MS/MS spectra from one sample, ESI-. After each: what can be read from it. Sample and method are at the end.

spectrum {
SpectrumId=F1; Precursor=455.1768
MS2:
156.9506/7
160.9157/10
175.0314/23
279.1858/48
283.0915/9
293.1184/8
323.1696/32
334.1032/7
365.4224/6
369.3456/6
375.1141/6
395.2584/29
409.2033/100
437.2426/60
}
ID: Tentative composition C18H31O13-. A better scan would help confirm this. Much of the strong signal is not assigned to this ion. Retention 1766 s. Energy setting: 35.

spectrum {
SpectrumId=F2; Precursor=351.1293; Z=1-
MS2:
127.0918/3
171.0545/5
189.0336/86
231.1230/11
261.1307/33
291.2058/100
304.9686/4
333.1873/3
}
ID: Composition C14H23O10-; not identified further. A better scan would help confirm this. Much of the strong signal is not assigned to this ion. Retention 1818 s. Energy setting: 35.

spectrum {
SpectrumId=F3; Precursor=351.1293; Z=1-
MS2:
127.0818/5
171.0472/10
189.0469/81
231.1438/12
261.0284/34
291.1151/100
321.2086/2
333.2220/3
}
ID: Tentative composition C14H23O10-. A better scan would help confirm this. Much of the strong signal is not assigned to this ion. Retention 1765 s. Energy setting: 35.

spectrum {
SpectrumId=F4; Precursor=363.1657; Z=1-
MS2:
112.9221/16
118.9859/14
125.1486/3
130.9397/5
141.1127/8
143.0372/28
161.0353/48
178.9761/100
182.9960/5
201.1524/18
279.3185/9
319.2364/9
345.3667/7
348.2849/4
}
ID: Composition C16H27O9-; not identified further. A better scan would help confirm this. Much of the strong signal is not assigned to this ion. Retention 1775 s. Energy setting: 35.

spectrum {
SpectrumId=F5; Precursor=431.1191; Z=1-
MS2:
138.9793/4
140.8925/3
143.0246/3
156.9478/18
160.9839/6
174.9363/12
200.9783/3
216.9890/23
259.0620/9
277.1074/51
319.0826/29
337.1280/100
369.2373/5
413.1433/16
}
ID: C18H23O12-; most likely C18H24O12 as [M-H]-. No structure assigned. A better scan would help confirm this. Estimated probability 0.92. Retention 1837 s. Energy setting: 35.
Peak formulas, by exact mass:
319.0826: C16H15O7- (C2H8O5 lost)
277.1074: C15H17O5- (C3H6O7 lost)

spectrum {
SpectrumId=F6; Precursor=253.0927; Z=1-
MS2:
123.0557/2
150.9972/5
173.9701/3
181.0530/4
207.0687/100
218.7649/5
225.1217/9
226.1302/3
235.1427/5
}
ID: Tentative composition C9H17O8-. Much of the strong signal is not assigned to this ion. Retention 1779 s. Energy setting: 35.

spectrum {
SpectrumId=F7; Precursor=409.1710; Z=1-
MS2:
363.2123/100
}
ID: Tentative composition C17H29O11-. A better scan would help confirm this. Much of the strong signal is not assigned to this ion. Retention 1778 s. Energy setting: 35.

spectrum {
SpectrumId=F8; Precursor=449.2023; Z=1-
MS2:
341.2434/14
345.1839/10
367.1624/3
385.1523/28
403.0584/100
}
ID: Tentative composition C20H33O11-. A better scan would help confirm this. Much of the strong signal is not assigned to this ion. Retention 1870 s. Energy setting: 35.

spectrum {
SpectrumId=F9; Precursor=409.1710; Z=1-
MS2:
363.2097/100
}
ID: Tentative composition C17H29O11-. A better scan would help confirm this. Much of the strong signal is not assigned to this ion. Retention 1780 s. Energy setting: 35.

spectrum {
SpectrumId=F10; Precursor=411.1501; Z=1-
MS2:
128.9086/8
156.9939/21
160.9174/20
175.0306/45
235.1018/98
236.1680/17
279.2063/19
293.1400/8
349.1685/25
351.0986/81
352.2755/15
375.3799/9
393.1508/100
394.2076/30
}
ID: Tentative composition C16H27O12-. A better scan would help confirm this. Much of the strong signal is not assigned to this ion. Retention 1832 s. Energy setting: 35.

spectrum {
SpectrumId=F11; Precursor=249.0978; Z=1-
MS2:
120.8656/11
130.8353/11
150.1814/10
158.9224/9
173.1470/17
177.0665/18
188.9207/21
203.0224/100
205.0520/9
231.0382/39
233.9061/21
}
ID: Tentative composition C10H17O7-. Much of the strong signal is not assigned to this ion. Retention 1709 s. Energy setting: 35.

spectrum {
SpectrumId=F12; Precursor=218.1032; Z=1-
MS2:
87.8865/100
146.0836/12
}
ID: Tentative composition C9H16NO5-. Much of the strong signal is not assigned to this ion. Retention 1799 s. Energy setting: 35.

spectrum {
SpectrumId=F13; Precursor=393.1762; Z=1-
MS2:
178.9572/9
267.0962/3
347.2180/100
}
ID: Tentative composition C17H29O10-. A better scan would help confirm this. Much of the strong signal is not assigned to this ion. Retention 1880 s. Energy setting: 35.

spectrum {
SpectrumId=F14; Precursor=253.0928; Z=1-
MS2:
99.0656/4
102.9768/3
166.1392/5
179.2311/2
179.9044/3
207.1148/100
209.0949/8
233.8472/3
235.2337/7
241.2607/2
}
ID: Tentative composition C9H17O8-. Much of the strong signal is not assigned to this ion. Retention 1731 s. Energy setting: 35.

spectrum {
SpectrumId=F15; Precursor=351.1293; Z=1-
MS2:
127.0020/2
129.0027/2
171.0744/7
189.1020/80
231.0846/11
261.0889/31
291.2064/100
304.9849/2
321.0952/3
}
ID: Tentative composition C14H23O10-. A better scan would help confirm this. Much of the strong signal is not assigned to this ion. Retention 1798 s. Energy setting: 35.

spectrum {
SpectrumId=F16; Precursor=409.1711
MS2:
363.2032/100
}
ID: Composition C17H29O11-; not identified further. A better scan would help confirm this. Much of the strong signal is not assigned to this ion. Retention 1829 s. Energy setting: 35.

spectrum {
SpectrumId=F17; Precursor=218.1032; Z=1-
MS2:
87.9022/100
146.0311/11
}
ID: Tentative composition C9H16NO5-. Much of the strong signal is not assigned to this ion. Retention 1794 s. Energy setting: 35.

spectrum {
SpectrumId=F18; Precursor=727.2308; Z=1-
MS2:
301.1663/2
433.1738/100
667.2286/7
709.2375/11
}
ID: Formula candidates: C30H47O16S2- (score 0.19, explains 73%). Retention 1718 s. Energy setting: 35.

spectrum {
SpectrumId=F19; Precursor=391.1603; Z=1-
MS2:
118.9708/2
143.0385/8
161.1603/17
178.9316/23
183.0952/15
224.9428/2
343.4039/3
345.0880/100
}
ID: Tentative composition C17H27O10-. This ion alone may not settle the call. Much of the strong signal is not assigned to this ion. Retention 1800 s. Energy setting: 35.

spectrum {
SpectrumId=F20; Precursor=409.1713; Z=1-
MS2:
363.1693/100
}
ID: Tentative composition C17H29O11-. A better scan would help confirm this. Retention 1754 s. Energy setting: 35.

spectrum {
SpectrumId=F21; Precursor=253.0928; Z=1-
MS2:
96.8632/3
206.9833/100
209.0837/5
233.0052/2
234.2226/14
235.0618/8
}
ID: Tentative composition C9H17O8-. Much of the strong signal is not assigned to this ion. Retention 1757 s. Energy setting: 35.

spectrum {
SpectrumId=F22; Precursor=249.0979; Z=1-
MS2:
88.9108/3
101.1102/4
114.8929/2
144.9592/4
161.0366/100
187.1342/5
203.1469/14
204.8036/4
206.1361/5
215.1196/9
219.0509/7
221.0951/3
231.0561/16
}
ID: Tentative composition C10H17O7-. This ion alone may not settle the call. Much of the strong signal is not assigned to this ion. Retention 1734 s. Energy setting: 35.

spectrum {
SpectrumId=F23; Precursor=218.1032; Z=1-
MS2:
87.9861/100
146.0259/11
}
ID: Tentative composition C9H16NO5-. Much of the strong signal is not assigned to this ion. Retention 1798 s. Energy setting: 35.

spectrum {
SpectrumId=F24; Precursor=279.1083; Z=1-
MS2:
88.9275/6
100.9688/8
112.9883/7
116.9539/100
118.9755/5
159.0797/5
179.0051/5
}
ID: Tentative composition C11H19O8-. A better scan would help confirm this. Much of the strong signal is not assigned to this ion. Retention 1817 s. Energy setting: 35.

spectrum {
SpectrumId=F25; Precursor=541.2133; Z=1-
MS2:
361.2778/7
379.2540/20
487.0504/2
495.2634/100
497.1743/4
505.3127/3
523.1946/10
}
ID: Tentative composition C22H37O15-. A better scan would help confirm this. Much of the strong signal is not assigned to this ion. Retention 1795 s. Energy setting: 35.

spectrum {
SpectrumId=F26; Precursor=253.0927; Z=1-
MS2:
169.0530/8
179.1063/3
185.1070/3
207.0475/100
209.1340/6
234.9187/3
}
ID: Tentative composition C9H17O8-. Much of the strong signal is not assigned to this ion. Retention 1702 s. Energy setting: 35.

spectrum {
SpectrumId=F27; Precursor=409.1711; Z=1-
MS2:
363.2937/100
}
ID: Tentative composition C17H29O11-. A better scan would help confirm this. Much of the strong signal is not assigned to this ion. Retention 1776 s. Energy setting: 35.

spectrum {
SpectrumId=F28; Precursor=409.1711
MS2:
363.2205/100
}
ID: Composition C17H29O11-; not identified further. A better scan would help confirm this. Much of the strong signal is not assigned to this ion. Retention 1830 s. Energy setting: 35.

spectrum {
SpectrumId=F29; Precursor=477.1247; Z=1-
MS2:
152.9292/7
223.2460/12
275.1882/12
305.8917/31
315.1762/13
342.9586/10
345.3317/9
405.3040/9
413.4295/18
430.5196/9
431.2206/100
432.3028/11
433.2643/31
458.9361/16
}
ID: Tentative composition C19H25O14-. A better scan would help confirm this. Much of the strong signal is not assigned to this ion. Retention 1779 s. Energy setting: 35.

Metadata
Listed for the study as a whole: Petroselinum crispum, blank sample
MS platform: LTQ-FT (Thermo Fisher Scientific)
Run details: treatment: cultivation shelf grown; cultivar: Paramount; tissue: shoot; organism: Petroselinum crispum
Project: LC-MS analysis of parsley
